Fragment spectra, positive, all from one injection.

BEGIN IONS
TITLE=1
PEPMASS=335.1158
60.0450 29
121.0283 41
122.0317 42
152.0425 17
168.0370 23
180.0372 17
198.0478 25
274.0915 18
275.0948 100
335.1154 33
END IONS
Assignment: Mass differences fit C2H4O2 to 275.0948. By mass alone: 60.0450 C2H6NO+. tR 191 s.

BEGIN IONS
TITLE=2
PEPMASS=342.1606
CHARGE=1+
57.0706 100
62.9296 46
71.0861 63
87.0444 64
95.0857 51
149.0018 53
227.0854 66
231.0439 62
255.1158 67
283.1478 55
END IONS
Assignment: By mass alone: 95.0857 C7H11+, 87.0444 C4H7O2+, 71.0861 C5H11+. tR 212 s.

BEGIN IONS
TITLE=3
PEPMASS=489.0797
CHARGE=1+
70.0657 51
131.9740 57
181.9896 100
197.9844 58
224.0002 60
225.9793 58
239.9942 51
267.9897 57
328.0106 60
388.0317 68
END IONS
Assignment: By mass alone: 70.0657 C4H8N+. tR 187 s.

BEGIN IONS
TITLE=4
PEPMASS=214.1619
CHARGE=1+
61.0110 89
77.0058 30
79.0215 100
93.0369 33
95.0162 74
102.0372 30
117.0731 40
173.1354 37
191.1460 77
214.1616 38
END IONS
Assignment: No confident match or formula. tR 199 s.

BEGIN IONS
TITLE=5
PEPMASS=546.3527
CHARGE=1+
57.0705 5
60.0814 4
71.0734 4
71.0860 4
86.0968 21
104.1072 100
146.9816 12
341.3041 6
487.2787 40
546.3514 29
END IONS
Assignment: C26H54NNaO7P+; most likely C26H54NO7P as [M+Na]+. No structure assigned. Likely class: Glycerophospholipids. tR 208 s.
Annotated peaks: 546.3514 C26H54NNaO7P+ (precursor); 487.2787 C23H45NaO7P+ (C3H9N lost); 146.9816 C2H5NaO4P+; 104.1072 C5H14NO+; 86.0968 C5H12N+; 60.0814 C3H10N+; 57.0705 C4H9+

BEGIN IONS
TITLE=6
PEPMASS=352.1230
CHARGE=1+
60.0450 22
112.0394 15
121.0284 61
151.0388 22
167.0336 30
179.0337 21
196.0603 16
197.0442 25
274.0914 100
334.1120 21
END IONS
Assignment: C13H22NO10+; most likely C13H21NO10 as [M+H]+. No structure assigned. Likely class: Organooxygen compounds. tR 207 s.
Ranked candidates for C13H21NO10 [M+H]+: N-Acetyl-9-O-acetylneuraminic acid, CC(=O)NC1C(O)CC(O)(C(=O)O)OC1C(O)C(O)COC(C)=O 0.28; CC(=O)NC1C(OC(C)=O)CC(O)(C(=O)O)OC1C(O)C(O)CO 0.12; 7-O-Acetyl-N-acetylneuraminic acid, CC(=O)NC1C(O)CC(O)(C(=O)O)OC1C(OC(C)=O)C(O)CO 0.07; CC(=O)NC1C(O)CC(OC(C)=O)(C(=O)O)OC1C(O)C(O)CO 0.04; CC(=O)N(C(C)=O)C1C(O)CC(O)(C(=O)O)OC1C(O)C(O)CO 0.03; not listed 0.46
Annotated peaks: 179.0337 C9H7O4+; 167.0336 C8H7O4+; 151.0388 C8H7O3+; 121.0284 C7H5O2+; 112.0394 C5H6NO2+; 60.0450 C2H6NO+

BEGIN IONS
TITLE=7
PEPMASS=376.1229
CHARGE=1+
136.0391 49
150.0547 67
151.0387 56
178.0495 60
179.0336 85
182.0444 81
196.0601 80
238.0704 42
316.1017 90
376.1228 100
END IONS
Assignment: The ion is C15H22NO10+. tR 187 s.
Ranked candidates: CC(=O)NC1C(O)CC(O)(C(=O)O)OC1C(OC(C)=O)C(O)COC(C)=O as [M+H-H2O]+ 0.10; CC(=O)NC1C(OC(C)=O)CC2(O)OC1C(C(O)COC(C)=O)OC2=O as [M+H]+ 0.05; CC(=O)NC1C(O)CC2(C(=O)O)OC(C(COC(C)=O)OC(C)=O)C1O2 as [M+H]+ (in silico) 0.04; not listed 0.81
Annotated peaks: 376.1228 C15H22NO10+ (precursor); 238.0704 C11H12NO5+; 196.0601 C9H10NO4+; 182.0444 C8H8NO4+; 179.0336 C9H7O4+; 178.0495 C9H8NO3+; 151.0387 C8H7O3+; 150.0547 C8H8NO2+; 136.0391 C7H6NO2+

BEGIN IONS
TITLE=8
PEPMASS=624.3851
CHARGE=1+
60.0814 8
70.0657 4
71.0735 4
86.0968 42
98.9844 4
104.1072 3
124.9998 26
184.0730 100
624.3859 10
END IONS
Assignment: Tentatively the lipid PC 22:1;O2 (C30H58NO10P, [M+H]+). tR 192 s.
Annotated peaks: 624.3859 C30H59NO10P+ (precursor); 184.0730 C5H15NO4P+; 124.9998 C2H6O4P+; 86.0968 C5H12N+; 60.0814 C3H10N+

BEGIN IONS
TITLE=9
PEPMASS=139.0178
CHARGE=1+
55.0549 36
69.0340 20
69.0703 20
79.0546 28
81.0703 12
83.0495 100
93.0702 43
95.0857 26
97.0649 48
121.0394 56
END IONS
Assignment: No confident match or formula. tR 191 s.

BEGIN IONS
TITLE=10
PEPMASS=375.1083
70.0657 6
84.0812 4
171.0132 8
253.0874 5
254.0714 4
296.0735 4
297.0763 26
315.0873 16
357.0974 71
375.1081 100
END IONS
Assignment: Mass differences fit C2H4O2 to 315.0873. By mass alone: 84.0812 C5H10N+, 70.0657 C4H8N+. tR 193 s.

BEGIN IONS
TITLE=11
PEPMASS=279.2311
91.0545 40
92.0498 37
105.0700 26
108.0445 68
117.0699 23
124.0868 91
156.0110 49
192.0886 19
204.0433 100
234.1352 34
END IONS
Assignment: By mass alone: 105.0700 C8H9+, 91.0545 C7H7+. tR 191 s.

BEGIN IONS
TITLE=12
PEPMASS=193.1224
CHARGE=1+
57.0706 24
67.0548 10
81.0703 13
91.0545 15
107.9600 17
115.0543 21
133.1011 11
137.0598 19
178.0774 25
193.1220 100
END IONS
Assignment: The ion is C12H17O2+. tR 198 s.
Annotated peaks: 193.1220 C12H17O2+ (precursor); 137.0598 C8H9O2+ (C4H8 lost); 133.1011 C10H13+ (C2H4O2 lost); 115.0543 C9H7+ (C3H10O2 lost); 91.0545 C7H7+; 81.0703 C6H9+; 67.0548 C5H7+; 57.0706 C4H9+

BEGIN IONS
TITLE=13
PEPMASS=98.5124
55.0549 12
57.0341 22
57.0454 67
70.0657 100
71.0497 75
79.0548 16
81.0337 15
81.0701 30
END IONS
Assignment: Not annotated. tR 197 s.

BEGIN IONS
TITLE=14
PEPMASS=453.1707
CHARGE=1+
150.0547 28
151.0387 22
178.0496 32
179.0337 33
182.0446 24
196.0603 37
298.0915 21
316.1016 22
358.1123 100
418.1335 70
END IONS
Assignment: Ion formula probably C17H29N2O12+. Another ion of the same compound would help confirm this. tR 204 s.
Annotated peaks: 418.1335 C17H24NO11+ (H2O + NH3 lost); 196.0603 C9H10NO4+; 182.0446 C8H8NO4+; 179.0337 C9H7O4+; 178.0496 C9H8NO3+; 151.0387 C8H7O3+; 150.0547 C8H8NO2+

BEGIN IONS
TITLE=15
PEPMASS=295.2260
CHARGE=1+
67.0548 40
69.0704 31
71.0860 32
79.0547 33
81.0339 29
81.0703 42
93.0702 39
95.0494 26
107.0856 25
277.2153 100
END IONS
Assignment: The ion is C18H31O3+. tR 191 s.
Annotated peaks: 107.0856 C8H11+; 95.0494 C6H7O+; 93.0702 C7H9+; 81.0703 C6H9+; 81.0339 C5H5O+; 79.0547 C6H7+; 71.0860 C5H11+; 69.0704 C5H9+; 67.0548 C5H7+

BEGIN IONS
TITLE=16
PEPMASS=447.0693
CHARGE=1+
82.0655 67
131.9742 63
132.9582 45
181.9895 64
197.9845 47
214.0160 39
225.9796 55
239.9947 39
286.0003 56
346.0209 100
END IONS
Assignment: By mass alone: 82.0655 C5H8N+. tR 185 s.

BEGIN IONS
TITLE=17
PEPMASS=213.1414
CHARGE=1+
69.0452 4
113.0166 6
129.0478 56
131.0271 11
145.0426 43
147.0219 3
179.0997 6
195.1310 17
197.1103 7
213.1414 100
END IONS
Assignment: Mass differences fit H2O to 195.1310. By mass alone: 69.0452 C3H5N2+. tR 195 s.

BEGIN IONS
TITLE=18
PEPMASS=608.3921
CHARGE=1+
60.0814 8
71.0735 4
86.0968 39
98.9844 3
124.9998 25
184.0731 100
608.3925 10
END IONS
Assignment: Tentatively the lipid PC 22:1;O (C30H58NO9P, [M+H]+). tR 194 s.
Annotated peaks: 608.3925 C30H59NO9P+ (precursor); 184.0731 C5H15NO4P+; 124.9998 C2H6O4P+; 86.0968 C5H12N+; 60.0814 C3H10N+

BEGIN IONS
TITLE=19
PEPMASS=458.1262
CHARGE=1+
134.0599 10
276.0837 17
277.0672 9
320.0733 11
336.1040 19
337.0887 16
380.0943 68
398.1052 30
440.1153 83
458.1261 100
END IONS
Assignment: C17H25NNaO12+; most likely C17H25NO12 as [M+Na]+. No structure assigned. tR 199 s.
Ranked candidates for C17H25NO12 [M+Na]+: CC(=O)NC1C(OC(C)=O)CC(O)(C(=O)O)OC1C(O)C(COC(C)=O)OC(C)=O 0.11; CC(=O)NC1C(OC(C)=O)CC(O)(C(=O)O)OC1C(OC(C)=O)C(O)COC(C)=O 0.07; CC(=O)NC1C(O)CC(O)(C(=O)O)OC1C(OC(C)=O)C(COC(C)=O)OC(C)=O 0.06; not listed 0.76
Annotated peaks: 458.1261 C17H25NNaO12+ (precursor); 398.1052 C15H21NNaO10+ (C2H4O2 lost); 380.0943 C14H20O12+•; 337.0887 C14H18NaO8+; 320.0733 C12H16O10+•; 276.0837 C12H15NNaO5+; 134.0599 C8H8NO+

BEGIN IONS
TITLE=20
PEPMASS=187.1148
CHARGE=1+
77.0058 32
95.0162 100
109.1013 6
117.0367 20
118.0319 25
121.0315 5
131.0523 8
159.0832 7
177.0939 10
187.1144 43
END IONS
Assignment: Ion formula probably C10H19OS+. This spectrum alone may not be enough to confirm it. Some main peaks are unassigned, so the spectrum may be mixed. tR 196 s.

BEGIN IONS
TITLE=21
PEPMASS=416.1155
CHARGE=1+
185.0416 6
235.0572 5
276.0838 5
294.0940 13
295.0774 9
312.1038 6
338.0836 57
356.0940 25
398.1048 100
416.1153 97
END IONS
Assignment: C15H23NNaO11+; most likely C15H23NO11 as [M+Na]+. No structure assigned. tR 184 s.

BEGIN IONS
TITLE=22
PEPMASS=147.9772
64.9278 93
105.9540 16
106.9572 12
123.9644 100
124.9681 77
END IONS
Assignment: Reads as inorganic or metal-containing ion. tR 202 s.

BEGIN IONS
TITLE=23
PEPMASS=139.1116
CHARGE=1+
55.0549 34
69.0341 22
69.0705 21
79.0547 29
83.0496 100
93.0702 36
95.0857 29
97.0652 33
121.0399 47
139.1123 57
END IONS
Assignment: C9H15O+; most likely C9H14O as [M+H]+. No structure assigned. tR 207 s.
Ranked candidates for C9H14O [M+H]+: 2,4-Nonadienal, CCCCC=CC=CC=O 0.42; 2-pentylfuran, CCCCCc1ccco1 0.09; not listed 0.49
Annotated peaks: 139.1123 C9H15O+ (precursor); 97.0652 C6H9O+ (C3H6 lost); 95.0857 C7H11+ (C2H4O lost); 93.0702 C7H9+ (C2H6O lost); 83.0496 C5H7O+ (C4H8 lost); 79.0547 C6H7+ (C3H8O lost); 69.0705 C5H9+ (C4H6O lost); 69.0341 C4H5O+ (C5H10 lost); 55.0549 C4H7+ (C5H8O lost)

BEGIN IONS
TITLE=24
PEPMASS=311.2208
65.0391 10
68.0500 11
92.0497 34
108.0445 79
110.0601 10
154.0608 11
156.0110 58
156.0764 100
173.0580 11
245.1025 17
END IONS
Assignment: By mass alone: 110.0601 C6H8NO+, 108.0445 C6H6NO+, 92.0497 C6H6N+, 68.0500 C4H6N+, 65.0391 C5H5+. tR 192 s.

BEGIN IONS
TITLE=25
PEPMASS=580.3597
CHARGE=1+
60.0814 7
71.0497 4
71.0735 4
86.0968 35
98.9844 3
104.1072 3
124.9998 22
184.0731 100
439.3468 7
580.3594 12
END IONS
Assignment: Ion formula probably C28H55NO9P+. Likely class: Glycerophospholipids. tR 200 s.
Annotated peaks: 580.3594 C28H55NO9P+ (precursor); 184.0731 C5H15NO4P+; 124.9998 C2H6O4P+; 86.0968 C5H12N+; 60.0814 C3H10N+

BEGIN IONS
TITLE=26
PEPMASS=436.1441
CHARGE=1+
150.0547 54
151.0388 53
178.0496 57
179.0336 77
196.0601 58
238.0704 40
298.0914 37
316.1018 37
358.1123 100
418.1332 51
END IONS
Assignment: C17H26NO12+; most likely C17H25NO12 as [M+H]+. No structure assigned. tR 206 s.
Ranked candidates for C17H25NO12 [M+H]+: CC(=O)NC1C(O)CC(O)(C(=O)O)OC1C(OC(C)=O)C(COC(C)=O)OC(C)=O 0.46; CC(=O)NC1C(OC(C)=O)CC(O)(C(=O)O)OC1C(OC(C)=O)C(O)COC(C)=O 0.22; CC(=O)NC1C(OC(C)=O)CC(O)(C(=O)O)OC1C(O)C(COC(C)=O)OC(C)=O 0.06; not listed 0.26
Annotated peaks: 238.0704 C11H12NO5+; 196.0601 C9H10NO4+; 179.0336 C9H7O4+; 178.0496 C9H8NO3+; 151.0388 C8H7O3+; 150.0547 C8H8NO2+

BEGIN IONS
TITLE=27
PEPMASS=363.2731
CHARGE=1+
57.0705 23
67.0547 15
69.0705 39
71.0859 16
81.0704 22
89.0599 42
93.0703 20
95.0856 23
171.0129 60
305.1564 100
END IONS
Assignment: By mass alone: 95.0856 C7H11+, 93.0703 C7H9+, 89.0599 C4H9O2+, 81.0704 C6H9+, 71.0859 C5H11+, 67.0547 C5H7+. tR 213 s.

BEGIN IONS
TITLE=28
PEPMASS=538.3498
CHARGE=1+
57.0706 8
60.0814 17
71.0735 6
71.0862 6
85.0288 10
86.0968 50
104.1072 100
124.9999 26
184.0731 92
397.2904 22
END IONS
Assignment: Probably LPC 18:1;O, C26H52NO8P, as [M+H]+. tR 200 s.
Annotated peaks: 184.0731 C5H15NO4P+; 124.9999 C2H6O4P+; 104.1072 C5H14NO+; 86.0968 C5H12N+; 85.0288 C4H5O2+; 71.0862 C5H11+; 60.0814 C3H10N+; 57.0706 C4H9+

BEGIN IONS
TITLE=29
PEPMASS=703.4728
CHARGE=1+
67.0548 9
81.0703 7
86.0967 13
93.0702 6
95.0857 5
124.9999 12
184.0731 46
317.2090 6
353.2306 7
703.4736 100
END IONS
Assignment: By mass alone: 95.0857 C7H11+, 93.0702 C7H9+, 86.0967 C5H12N+, 81.0703 C6H9+, 67.0548 C5H7+. tR 211 s.

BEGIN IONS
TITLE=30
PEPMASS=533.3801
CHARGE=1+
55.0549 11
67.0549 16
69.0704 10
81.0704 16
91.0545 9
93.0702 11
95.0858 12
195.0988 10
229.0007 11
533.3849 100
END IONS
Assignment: By mass alone: 95.0858 C7H11+, 93.0702 C7H9+, 91.0545 C7H7+, 81.0704 C6H9+, 69.0704 C5H9+. tR 213 s.

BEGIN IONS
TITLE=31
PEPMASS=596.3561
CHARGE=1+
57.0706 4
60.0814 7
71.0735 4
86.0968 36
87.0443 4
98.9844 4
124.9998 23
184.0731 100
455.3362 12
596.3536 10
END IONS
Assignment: Ion formula probably C28H55NO10P+. Likely class: Glycerophospholipids. tR 198 s.
Annotated peaks: 596.3536 C28H55NO10P+ (precursor); 455.3362 C26H47O6+; 184.0731 C5H15NO4P+; 124.9998 C2H6O4P+; 87.0443 C4H7O2+; 86.0968 C5H12N+; 60.0814 C3H10N+

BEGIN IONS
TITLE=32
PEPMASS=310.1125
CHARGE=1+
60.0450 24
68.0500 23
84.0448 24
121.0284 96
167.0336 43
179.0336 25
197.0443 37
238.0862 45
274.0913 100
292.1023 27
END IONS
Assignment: Mass differences fit H2O to 292.1023, 2 H2O to 274.0913. By mass alone: 84.0448 C4H6NO+, 68.0500 C4H6N+. tR 210 s.

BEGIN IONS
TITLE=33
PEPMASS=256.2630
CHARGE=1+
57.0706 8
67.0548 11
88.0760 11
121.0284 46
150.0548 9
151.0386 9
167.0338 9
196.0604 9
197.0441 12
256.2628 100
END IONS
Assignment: The ion is C16H34NO+. This scan alone may not settle the call. tR 185 s.

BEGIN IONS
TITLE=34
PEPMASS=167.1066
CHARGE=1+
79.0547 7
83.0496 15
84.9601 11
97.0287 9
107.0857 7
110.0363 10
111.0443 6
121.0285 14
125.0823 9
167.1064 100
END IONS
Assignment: [M+H]+ of C10H14O2, probably 6-Pentyl-2H-pyran-2-one, CCCCCc1cccc(=O)o1. tR 200 s.
Ranked candidates for C10H14O2 [M+H]+: 6-Pentyl-2H-pyran-2-one, CCCCCc1cccc(=O)o1 0.80; not listed 0.20
Annotated peaks: 167.1064 C10H15O2+ (precursor); 111.0443 C6H7O2+ (piece *Cc1cccc(=O)o1); 110.0363 C6H6O2+•; 107.0857 C8H11+ (C2H4O2 lost); 97.0287 C5H5O2+ (piece *c1cccc(=O)o1); 83.0496 C5H7O+ (C5H8O lost); 79.0547 C6H7+ (C4H8O2 lost)

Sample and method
Mass spectrometer: q-exactive plus
Run type: standard
Dataset: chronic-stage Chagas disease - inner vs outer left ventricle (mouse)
